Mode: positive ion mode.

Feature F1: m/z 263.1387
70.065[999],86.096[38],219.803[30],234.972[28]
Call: Likely formula C14H18N2O3 ([M+H]+, ion C14H19N2O3+). (p = 0.81). RT 13.4 min. Energy setting: 50.
Peak formulas, by exact mass: 70.065 = C4H8N+

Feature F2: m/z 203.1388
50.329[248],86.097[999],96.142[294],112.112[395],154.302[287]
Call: Composition C9H19N2O3+; not identified further. Likely class: Carboxylic acids and derivatives. A better scan would help confirm this. (p = 0.97). RT 13.4 min. Energy setting: 50.
Peak formulas, by exact mass: 112.112 = C7H14N+ (loss of C2H5NO3); 86.097 = C5H12N+
Chance of each structure for C9H18N2O3 [M+H]+: Leu-ala, CC(C)CC(N)C(=O)NC(C)C(=O)O: 0.12; Ala-Leu, CC(C)CC(NC(=O)C(C)N)C(=O)O: 0.04; other: 0.84

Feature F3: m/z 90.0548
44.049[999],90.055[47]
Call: [M+H]+ of C3H7NO2; best candidate, uncertain: Alanine, CC(N)C(=O)O. Likely class: Carboxylic acids and derivatives. (p = 0.51). RT 13.4 min. Energy setting: 50.
Peak formulas, by exact mass: 90.055 = precursor; 44.049 = C2H6N+ (loss of CH2O2)
Chance of each structure for C3H7NO2 [M+H]+: Alanine, CC(N)C(=O)O: 0.51; Sarcosine, CNCC(=O)O: 0.13; other: 0.36

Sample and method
Organism: Escherichia coli
MS platform: Thermo Orbitrap Exploris 240
Sample: treatment: untreated growth control; material: culture supernatant; strain: clinical isolate; time: 4 h
Project: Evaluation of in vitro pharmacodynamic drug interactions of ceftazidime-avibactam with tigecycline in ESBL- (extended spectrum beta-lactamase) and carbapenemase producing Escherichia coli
